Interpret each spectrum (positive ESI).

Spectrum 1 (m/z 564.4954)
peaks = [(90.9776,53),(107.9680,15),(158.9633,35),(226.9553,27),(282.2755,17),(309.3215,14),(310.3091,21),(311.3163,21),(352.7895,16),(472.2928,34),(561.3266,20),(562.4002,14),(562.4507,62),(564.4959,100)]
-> Composition C33H67NNaO4+; not identified further. Another ion of the same compound would help confirm this. Much of the strong signal is not assigned to this ion. RT = 9.3 min

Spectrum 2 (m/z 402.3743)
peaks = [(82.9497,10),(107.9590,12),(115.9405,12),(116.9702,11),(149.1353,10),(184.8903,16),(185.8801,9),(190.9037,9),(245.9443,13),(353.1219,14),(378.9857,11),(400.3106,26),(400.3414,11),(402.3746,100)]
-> Tentative composition C27H48NO+. A better scan would help confirm this. RT = 9.3 min

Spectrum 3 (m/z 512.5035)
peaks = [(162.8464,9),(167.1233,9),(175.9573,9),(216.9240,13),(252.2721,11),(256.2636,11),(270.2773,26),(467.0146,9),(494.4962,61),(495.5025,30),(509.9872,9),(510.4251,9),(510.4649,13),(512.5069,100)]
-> A weak lead: Cer 32:0;O2, C32H65NO3, [M+H]+. RT = 9.3 min

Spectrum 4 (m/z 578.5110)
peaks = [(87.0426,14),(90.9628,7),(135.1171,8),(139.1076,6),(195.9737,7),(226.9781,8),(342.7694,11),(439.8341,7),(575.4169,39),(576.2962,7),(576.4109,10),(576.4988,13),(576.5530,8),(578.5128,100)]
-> Tentative composition C34H69NNaO4+. Another ion of the same compound would help confirm this. RT = 9.3 min

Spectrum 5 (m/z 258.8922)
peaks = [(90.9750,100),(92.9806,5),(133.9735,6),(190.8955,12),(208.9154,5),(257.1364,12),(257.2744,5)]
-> Reads as inorganic or metal-containing ion. Estimated probability 0.80. RT = 9.3 min

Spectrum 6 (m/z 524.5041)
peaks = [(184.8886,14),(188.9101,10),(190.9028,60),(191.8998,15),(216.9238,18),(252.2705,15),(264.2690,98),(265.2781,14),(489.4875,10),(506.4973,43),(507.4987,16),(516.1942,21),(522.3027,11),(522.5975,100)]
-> Composition C33H66NO3+; not identified further. RT = 9.4 min

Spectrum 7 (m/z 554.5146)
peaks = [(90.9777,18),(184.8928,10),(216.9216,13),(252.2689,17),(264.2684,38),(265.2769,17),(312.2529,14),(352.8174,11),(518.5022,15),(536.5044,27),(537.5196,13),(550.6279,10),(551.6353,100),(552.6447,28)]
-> Tentative composition C34H68NO4+. Much of the strong signal is not assigned to this ion. RT = 9.4 min

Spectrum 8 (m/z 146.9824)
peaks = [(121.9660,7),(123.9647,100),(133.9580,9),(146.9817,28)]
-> Reads as inorganic or metal-containing ion. Estimated probability 0.80. RT = 9.4 min

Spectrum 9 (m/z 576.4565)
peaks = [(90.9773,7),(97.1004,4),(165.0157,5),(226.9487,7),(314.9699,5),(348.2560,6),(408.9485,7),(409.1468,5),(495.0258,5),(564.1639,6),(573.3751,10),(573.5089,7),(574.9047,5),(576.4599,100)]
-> Tentative composition C33H63NNaO5+. Another ion of the same compound would help confirm this. RT = 9.4 min

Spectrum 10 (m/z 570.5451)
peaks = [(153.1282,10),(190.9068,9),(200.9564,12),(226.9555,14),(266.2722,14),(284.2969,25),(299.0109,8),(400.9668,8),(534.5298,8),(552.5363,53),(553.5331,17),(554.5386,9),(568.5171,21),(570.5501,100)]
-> Tentative composition C35H72NO4+. RT = 9.4 min

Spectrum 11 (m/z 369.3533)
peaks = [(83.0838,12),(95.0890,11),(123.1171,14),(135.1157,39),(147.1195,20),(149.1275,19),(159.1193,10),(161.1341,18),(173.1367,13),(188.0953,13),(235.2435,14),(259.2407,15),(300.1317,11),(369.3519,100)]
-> Tentative composition C27H45+. RT = 9.5 min

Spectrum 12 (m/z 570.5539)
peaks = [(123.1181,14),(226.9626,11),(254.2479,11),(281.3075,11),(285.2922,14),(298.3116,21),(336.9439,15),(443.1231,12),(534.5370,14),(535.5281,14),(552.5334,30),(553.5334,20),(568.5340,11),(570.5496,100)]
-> Low-mass fragments fit 123.1181 C9H15+. RT = 9.5 min

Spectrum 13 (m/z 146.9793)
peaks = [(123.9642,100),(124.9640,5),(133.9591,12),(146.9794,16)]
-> Reads as inorganic or metal-containing ion. Estimated probability 0.80. RT = 9.5 min

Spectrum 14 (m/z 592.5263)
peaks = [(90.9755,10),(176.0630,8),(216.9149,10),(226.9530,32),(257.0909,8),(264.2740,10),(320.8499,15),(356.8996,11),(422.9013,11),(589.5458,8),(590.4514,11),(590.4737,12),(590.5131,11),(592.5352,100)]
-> Tentative composition C37H70NO4+. A better scan would help confirm this. RT = 9.6 min

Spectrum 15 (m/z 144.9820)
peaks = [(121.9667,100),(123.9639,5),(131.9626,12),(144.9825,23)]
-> Reads as inorganic or metal-containing ion. Estimated probability 0.80. RT = 9.6 min

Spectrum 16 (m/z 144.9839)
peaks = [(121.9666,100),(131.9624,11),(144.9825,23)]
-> Reads as inorganic or metal-containing ion. Estimated probability 0.80. RT = 9.6 min

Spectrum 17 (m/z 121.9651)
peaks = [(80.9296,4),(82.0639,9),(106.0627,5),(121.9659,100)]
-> Reads as inorganic or metal-containing ion. A better scan would help confirm this. Estimated probability 0.56. RT = 9.6 min

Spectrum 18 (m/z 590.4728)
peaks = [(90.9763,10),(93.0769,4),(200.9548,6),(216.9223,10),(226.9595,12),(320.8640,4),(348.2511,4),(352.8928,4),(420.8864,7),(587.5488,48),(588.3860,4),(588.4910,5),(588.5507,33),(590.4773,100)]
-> Tentative composition C34H65NNaO5+. A better scan would help confirm this. RT = 9.6 min

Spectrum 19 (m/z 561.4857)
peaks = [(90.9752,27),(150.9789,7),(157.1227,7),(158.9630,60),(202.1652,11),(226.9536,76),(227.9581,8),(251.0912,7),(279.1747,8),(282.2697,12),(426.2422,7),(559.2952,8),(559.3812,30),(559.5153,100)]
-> Tentative composition C36H65O4+. A better scan would help confirm this. Much of the strong signal is not assigned to this ion. RT = 9.7 min

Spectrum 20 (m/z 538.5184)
peaks = [(211.1945,8),(237.1148,8),(252.2696,11,"C17H34N+"),(264.2105,7),(264.2704,100,"C18H34N+"),(265.2733,45),(266.2875,8),(277.1094,7),(282.2915,12),(490.5077,11),(520.5081,50,"C34H66NO2+ loss of H2O"),(521.5101,24),(522.5133,9),(536.2761,11)]
-> Ion C34H68NO3+, likely [M+H]+ of C34H67NO3; structure open. Likely class: Sphingolipids. Estimated probability 0.90. RT = 9.8 min

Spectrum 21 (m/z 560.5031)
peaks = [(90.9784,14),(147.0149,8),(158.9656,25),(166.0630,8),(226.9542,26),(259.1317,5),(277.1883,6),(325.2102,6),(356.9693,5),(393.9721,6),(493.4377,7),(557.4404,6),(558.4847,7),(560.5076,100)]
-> Tentative composition C36H66NO3+. A better scan would help confirm this. RT = 9.8 min

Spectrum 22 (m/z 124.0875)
peaks = [(83.0599,2,"C4H7N2+ loss of C2H3N"),(115.9628,1),(124.0868,100,"C6H10N3+ (precursor)")]
-> Tentative composition C6H10N3+. Estimated probability 0.51. RT = 9.8 min

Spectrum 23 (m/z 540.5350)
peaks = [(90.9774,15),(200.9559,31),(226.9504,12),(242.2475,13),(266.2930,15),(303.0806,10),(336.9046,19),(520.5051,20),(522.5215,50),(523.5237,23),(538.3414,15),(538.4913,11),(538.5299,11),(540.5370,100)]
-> Tentative composition C34H70NO3+. RT = 9.8 min

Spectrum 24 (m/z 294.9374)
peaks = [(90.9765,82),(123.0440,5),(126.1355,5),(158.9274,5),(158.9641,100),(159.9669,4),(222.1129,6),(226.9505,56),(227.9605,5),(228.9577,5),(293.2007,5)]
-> Reads as inorganic or metal-containing ion. Estimated probability 0.80. RT = 9.9 min

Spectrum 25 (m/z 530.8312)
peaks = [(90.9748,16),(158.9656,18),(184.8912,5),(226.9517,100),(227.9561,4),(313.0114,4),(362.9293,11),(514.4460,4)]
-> Reads as inorganic or metal-containing ion. Estimated probability 0.80. RT = 9.9 min

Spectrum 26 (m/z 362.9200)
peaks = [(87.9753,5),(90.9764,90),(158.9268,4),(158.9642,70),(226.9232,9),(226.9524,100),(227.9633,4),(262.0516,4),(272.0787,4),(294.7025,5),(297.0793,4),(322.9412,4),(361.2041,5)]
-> Reads as inorganic or metal-containing ion. Estimated probability 0.80. RT = 9.9 min

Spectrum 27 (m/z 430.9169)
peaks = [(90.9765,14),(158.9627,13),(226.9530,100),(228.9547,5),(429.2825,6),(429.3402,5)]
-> Reads as inorganic or metal-containing ion. Estimated probability 0.80. RT = 9.9 min

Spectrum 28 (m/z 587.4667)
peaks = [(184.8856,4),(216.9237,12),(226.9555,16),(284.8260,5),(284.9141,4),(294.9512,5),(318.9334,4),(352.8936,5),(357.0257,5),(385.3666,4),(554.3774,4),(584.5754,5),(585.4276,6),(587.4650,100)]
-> Tentative composition C37H63O5+. A better scan would help confirm this. RT = 10.0 min

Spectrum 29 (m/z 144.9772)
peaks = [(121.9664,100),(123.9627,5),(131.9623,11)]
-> Reads as inorganic or metal-containing ion. Estimated probability 0.80. RT = 10.0 min

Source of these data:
Sample origin: Homo sapiens
Mass spectrometer: impact
This injection: time: day 6; extract: ethanol-water (9:1); method: C18 reverse phase, ESI positive, Maxis Impact HD; material: feces; clinical group: healthy
Study: Malawi Legume Study
MassIVE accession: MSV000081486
